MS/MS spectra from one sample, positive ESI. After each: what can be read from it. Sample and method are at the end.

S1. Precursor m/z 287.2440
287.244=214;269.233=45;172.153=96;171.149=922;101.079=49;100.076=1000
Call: [M+H]+ of C14H30N4O2, probably N1,N12-Diacetylspermine, CC(=O)NCCCNCCCCNCCCNC(C)=O. (p = 0.73). Retention 0.3 min.
Ranked candidates for C14H30N4O2 [M+H]+: 0.73 N1,N12-Diacetylspermine, CC(=O)NCCCNCCCCNCCCNC(C)=O | 0.27 not listed
Peak formulas, by exact mass: 287.244 precursor | 269.233 C14H29N4O+ (H2O lost) | 171.149 C9H19N2O+ (*CCCCNCCCNC(C)=O) | 100.076 C5H10NO+ (*CCCNC(C)=O)

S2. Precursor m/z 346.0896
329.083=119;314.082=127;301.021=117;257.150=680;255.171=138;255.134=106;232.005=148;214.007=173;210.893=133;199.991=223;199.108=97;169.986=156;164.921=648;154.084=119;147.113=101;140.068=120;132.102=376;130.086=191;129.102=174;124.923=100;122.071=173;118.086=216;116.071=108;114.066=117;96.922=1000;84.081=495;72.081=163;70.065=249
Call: By mass alone: 118.086 C5H12NO2+, 116.071 C5H10NO2+, 84.081 C5H10N+, 72.081 C4H10N+, 70.065 C4H8N+. Commonly read as 84.081 (lysine or pipecolate immonium), 70.065 (proline immonium), though other structures fit. No formula scored well. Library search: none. Retention 0.3 min.

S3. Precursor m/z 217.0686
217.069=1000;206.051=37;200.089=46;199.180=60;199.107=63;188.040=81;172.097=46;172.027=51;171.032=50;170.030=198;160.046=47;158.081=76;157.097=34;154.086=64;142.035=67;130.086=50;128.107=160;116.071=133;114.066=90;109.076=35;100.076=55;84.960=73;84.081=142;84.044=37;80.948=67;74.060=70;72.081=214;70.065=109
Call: By mass alone: 109.076 C6H9N2+, 84.044 C4H6NO+, 74.060 C3H8NO+, 70.065 C4H8N+. Commonly read as 84.044 (glutamate or glutamine fragment), 70.065 (proline immonium), though other structures fit. No formula scored well. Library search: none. Retention 0.3 min.

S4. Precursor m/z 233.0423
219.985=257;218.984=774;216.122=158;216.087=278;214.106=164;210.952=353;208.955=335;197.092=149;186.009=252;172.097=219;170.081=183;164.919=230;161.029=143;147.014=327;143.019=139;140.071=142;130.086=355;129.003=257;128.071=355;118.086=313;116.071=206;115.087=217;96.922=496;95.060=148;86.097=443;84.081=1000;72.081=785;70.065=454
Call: By mass alone: 116.071 C5H10NO2+, 95.060 C5H7N2+, 84.081 C5H10N+, 72.081 C4H10N+, 70.065 C4H8N+. Commonly read as 84.081 (lysine or pipecolate immonium), 70.065 (proline immonium), though other structures fit. No formula scored well. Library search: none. Retention 0.3 min.

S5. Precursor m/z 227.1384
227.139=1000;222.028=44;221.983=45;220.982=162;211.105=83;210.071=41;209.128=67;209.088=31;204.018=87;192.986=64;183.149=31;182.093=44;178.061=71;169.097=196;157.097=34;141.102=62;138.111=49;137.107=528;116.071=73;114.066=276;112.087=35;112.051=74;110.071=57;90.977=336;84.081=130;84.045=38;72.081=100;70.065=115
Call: Ion formula C11H19N2O3+; adduct and structure open. This scan alone may not settle the call. Retention 0.3 min.

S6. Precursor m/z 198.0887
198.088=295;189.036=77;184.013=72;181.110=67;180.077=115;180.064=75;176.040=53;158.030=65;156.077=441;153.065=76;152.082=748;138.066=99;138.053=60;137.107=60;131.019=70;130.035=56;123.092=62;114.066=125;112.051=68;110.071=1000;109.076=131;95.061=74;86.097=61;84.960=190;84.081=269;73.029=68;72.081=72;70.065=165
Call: Tentative composition C8H17KNO2+. This ion alone may not settle the call. Retention 0.3 min.

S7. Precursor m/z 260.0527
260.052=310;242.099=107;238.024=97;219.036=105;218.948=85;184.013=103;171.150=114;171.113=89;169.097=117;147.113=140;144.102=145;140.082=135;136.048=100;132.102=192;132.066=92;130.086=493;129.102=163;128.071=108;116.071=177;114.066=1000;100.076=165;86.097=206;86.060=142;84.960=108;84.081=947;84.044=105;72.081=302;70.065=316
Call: Tentative composition C6H15NO8P+. This spectrum alone may not be enough to confirm it. (p = 0.62). Retention 0.3 min.
Ranked candidates for C6H14NO8P [M+H]+: 0.39 glycero-3-phosphoserine, NC(COP(=O)(O)OCC(O)CO)C(=O)O | 0.61 not listed
Peak formulas, by exact mass: 260.052 precursor | 132.066 C5H10NO3+ | 130.086 C6H12NO2+ | 128.071 C6H10NO2+ | 100.076 C5H10NO+ | 86.097 C5H12N+ | 86.060 C4H8NO+ | 84.081 C5H10N+ | 84.044 C4H6NO+ | 72.081 C4H10N+ | 70.065 C4H8N+

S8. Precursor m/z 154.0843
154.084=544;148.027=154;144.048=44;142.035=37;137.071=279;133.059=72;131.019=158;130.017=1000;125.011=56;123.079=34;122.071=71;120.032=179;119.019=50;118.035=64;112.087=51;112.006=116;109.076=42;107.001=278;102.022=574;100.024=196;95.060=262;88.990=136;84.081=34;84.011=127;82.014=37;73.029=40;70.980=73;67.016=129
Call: Tentative composition C6H13NNaO2+. This spectrum alone may not be enough to confirm it. Some main peaks are unassigned, so the spectrum may be mixed. Retention 0.3 min.

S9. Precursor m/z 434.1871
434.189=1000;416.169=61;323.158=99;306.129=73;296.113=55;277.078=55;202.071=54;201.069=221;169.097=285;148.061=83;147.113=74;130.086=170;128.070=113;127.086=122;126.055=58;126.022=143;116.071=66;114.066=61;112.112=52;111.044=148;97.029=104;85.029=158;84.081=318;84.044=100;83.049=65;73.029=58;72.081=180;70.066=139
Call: Ion C17H32N5O4S2+, likely [M+H]+ of C17H31N5O4S2; structure open. This scan alone may not settle the call. (p = 0.80). Retention 0.3 min.
Peak formulas, by exact mass: 434.189 precursor | 323.158 C12H27N4O2S2+ | 306.129 C12H24N3O2S2+ | 296.113 C15H22NOS2+ | 277.078 C9H17N4O2S2+ | 169.097 C8H13N2O2+ | 147.113 C6H15N2O2+ | 130.086 C6H12NO2+ | 128.070 C6H10NO2+ | 127.086 C6H11N2O+ | 126.055 C6H8NO2+ | 126.022 C2H8NO3S+ | 116.071 C5H10NO2+ | 114.066 C4H8N3O+ | 112.112 C7H14N+ | 111.044 C6H7O2+ | 97.029 C5H5O2+ | 85.029 C4H5O2+ | 84.081 C5H10N+ | 84.044 C4H6NO+ | 83.049 C5H7O+ | 73.029 C3H5O2+ | 72.081 C4H10N+ | 70.066 C4H8N+

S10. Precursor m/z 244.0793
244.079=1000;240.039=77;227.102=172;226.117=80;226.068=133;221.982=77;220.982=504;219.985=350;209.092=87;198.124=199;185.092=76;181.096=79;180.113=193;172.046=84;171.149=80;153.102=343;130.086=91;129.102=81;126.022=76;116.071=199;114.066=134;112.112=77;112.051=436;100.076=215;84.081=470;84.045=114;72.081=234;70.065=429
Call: Tentative composition C8H15NNaO6+. Retention 0.3 min.

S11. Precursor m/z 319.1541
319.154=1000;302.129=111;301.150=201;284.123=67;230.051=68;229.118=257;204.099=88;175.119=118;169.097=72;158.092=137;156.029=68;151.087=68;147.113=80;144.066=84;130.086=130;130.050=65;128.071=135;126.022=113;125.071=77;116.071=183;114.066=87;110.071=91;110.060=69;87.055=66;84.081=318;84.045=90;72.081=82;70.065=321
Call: By mass alone: 147.113 C6H15N2O2+, 144.066 C6H10NO3+, 130.050 C5H8NO3+, 116.071 C5H10NO2+, 87.055 C3H7N2O+, 84.081 C5H10N+, 84.045 C4H6NO+, 72.081 C4H10N+, 70.065 C4H8N+. Commonly read as 84.081 (lysine or pipecolate immonium), 84.045 (glutamate or glutamine fragment), 70.065 (proline immonium), though other structures fit. Tentative formulas, best first: C11H23N6O3S+ (score 0.34, explains 90%). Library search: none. Retention 0.3 min.

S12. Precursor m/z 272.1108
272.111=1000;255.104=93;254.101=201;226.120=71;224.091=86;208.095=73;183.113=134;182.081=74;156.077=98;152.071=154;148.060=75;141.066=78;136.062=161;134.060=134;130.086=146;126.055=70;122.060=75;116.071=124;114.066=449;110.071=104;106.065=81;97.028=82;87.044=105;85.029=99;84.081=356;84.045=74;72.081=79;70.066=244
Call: Ion formula C10H19NNaO6+; adduct and structure open. This ion alone may not settle the call. (p = 0.92). Retention 0.3 min.
Peak formulas, by exact mass: 272.111 precursor | 254.101 C10H17NNaO5+ (H2O lost) | 208.095 C9H15NNaO3+ (CH2O2 + H2O lost) | 182.081 C9H12NO3+ (CH7NaO3 lost) | 152.071 C8H10NO2+ | 148.060 C5H10NO4+ | 134.060 C8H8NO+ | 130.086 C6H12NO2+ | 126.055 C6H8NO2+ | 122.060 C7H8NO+ | 106.065 C7H8N+ | 97.028 C5H5O2+ | 87.044 C4H7O2+ | 85.029 C4H5O2+ | 84.081 C5H10N+ | 84.045 C4H6NO+ | 72.081 C4H10N+ | 70.066 C4H8N+

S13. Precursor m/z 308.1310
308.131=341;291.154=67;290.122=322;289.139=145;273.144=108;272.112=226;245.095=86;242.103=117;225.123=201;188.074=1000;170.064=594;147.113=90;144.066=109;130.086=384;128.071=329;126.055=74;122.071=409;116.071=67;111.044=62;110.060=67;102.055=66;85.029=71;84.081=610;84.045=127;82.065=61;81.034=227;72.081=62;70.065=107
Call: Losses from the precursor: H2O to 290.122. By mass alone: 144.066 C6H10NO3+, 116.071 C5H10NO2+, 102.055 C4H8NO2+, 85.029 C4H5O2+, 84.081 C5H10N+, 84.045 C4H6NO+, 82.065 C5H8N+, 72.081 C4H10N+, 70.065 C4H8N+. Commonly read as 84.081 (lysine or pipecolate immonium), though other structures fit. Tentative formulas, best first: C16H22NO3S+ (score 0.43, explains 66%). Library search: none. Retention 0.3 min.

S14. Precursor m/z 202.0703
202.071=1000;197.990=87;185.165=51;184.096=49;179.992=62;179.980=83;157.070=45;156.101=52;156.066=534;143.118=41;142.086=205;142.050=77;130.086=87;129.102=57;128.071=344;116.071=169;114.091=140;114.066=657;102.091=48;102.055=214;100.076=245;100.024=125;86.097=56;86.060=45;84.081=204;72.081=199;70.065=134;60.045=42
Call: Ion C8H12NO5+, likely [M+H]+ of C8H11NO5; structure open. Likely class: Carboxylic acids and derivatives. (p = 0.74). Retention 0.3 min.
Peak formulas, by exact mass: 202.071 precursor | 156.066 C7H10NO3+ (CH2O2 lost) | 142.050 C6H8NO3+ (C2H4O2 lost) | 130.086 C6H12NO2+ (C2O3 lost) | 128.071 C6H10NO2+ (C2H2O3 lost) | 114.091 C6H12NO+ (C2O4 lost) | 102.091 C5H12NO+ (C3O4 lost) | 102.055 C4H8NO2+ | 100.076 C5H10NO+ | 86.097 C5H12N+ | 86.060 C4H8NO+ | 84.081 C5H10N+ | 72.081 C4H10N+ | 70.065 C4H8N+ | 60.045 C2H6NO+

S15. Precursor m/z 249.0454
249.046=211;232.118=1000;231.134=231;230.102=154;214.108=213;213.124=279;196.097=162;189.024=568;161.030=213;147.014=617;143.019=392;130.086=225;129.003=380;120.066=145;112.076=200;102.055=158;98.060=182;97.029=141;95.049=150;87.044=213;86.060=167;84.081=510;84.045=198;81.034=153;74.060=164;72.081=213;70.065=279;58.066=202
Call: Losses from the precursor: C2H4O2 to 189.024. No formula scored well. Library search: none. Retention 0.3 min.

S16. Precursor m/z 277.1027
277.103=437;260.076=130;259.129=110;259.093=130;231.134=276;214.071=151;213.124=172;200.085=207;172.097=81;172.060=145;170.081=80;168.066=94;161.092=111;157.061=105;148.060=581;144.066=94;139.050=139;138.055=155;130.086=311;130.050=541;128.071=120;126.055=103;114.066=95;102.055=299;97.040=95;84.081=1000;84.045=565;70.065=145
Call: [M+H]+ of C10H16N2O7; best candidate, uncertain: .gamma.-Glutamyl-L-glutamic Acid, NC(CCC(=O)NC(CCC(=O)O)C(=O)O)C(=O)O. Likely class: Carboxylic acids and derivatives. (p = 0.52). Retention 0.3 min.
Ranked candidates for C10H16N2O7 [M+H]+: 0.52 .gamma.-Glutamyl-L-glutamic Acid, NC(CCC(=O)NC(CCC(=O)O)C(=O)O)C(=O)O | 0.09 Glu-glu, NC(CCC(=O)O)C(=O)NC(CCC(=O)O)C(=O)O | 0.39 not listed
Peak formulas, by exact mass: 277.103 precursor | 260.076 C10H14NO7+ (NH3 lost) | 259.093 C10H15N2O6+ (H2O lost) | 214.071 C9H12NO5+ (CH5NO2 lost) | 172.097 C8H14NO3+ | 172.060 C7H10NO4+ | 170.081 C8H12NO3+ | 168.066 C8H10NO3+ | 161.092 C6H13N2O3+ | 157.061 C6H9N2O3+ | 148.060 C5H10NO4+ | 144.066 C6H10NO3+ | 139.050 C6H7N2O2+ | 138.055 C7H8NO2+ | 130.086 C6H12NO2+ | 130.050 C5H8NO3+ | 128.071 C6H10NO2+ | 126.055 C6H8NO2+ | 102.055 C4H8NO2+ | 97.040 C4H5N2O+ | 84.081 C5H10N+ | 84.045 C4H6NO+ | 70.065 C4H8N+

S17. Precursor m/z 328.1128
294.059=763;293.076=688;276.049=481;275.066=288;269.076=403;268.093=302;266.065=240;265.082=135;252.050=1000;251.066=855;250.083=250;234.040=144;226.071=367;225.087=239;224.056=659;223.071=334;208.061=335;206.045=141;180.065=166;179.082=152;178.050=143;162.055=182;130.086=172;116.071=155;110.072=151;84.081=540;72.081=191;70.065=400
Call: Reads as metal adduct ion. (p = 0.56). Retention 0.4 min.

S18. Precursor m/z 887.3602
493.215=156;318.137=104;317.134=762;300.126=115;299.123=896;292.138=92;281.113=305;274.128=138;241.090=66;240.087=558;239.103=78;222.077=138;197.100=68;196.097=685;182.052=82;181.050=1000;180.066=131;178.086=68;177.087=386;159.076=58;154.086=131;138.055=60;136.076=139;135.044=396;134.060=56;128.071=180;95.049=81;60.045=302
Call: By mass alone: 159.076 C6H11N2O3+, 60.045 C2H6NO+. No formula scored well. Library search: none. Retention 0.4 min.

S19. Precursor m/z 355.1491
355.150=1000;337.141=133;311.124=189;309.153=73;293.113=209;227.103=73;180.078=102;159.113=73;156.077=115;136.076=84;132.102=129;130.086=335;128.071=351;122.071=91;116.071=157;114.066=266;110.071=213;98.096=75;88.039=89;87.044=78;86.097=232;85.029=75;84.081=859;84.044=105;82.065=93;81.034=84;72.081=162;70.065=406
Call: Tentative composition C16H23N2O7+. This ion alone may not settle the call. (p = 0.70). Retention 0.4 min.
Peak formulas, by exact mass: 355.150 precursor | 337.141 C16H21N2O6+ (H2O lost) | 311.124 C14H19N2O6+ (C2H4O lost) | 293.113 C14H17N2O5+ (C2H6O2 lost) | 227.103 C10H15N2O4+ | 180.078 C10H12O3+• | 159.113 C7H15N2O2+ | 136.076 C8H10NO+ | 132.102 C6H14NO2+ | 130.086 C6H12NO2+ | 128.071 C6H10NO2+ | 116.071 C5H10NO2+ | 98.096 C6H12N+ | 88.039 C3H6NO2+ | 87.044 C4H7O2+ | 86.097 C5H12N+ | 85.029 C4H5O2+ | 84.081 C5H10N+ | 84.044 C4H6NO+ | 82.065 C5H8N+ | 81.034 C5H5O+ | 72.081 C4H10N+ | 70.065 C4H8N+

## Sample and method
Source: Mus musculus
Instrument: Q Exactive
Study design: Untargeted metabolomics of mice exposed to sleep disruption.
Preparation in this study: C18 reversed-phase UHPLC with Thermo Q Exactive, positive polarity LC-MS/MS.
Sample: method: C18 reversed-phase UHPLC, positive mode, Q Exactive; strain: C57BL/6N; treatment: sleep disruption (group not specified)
Project: ONR MouseStudy
Keywords: Sleep disruption
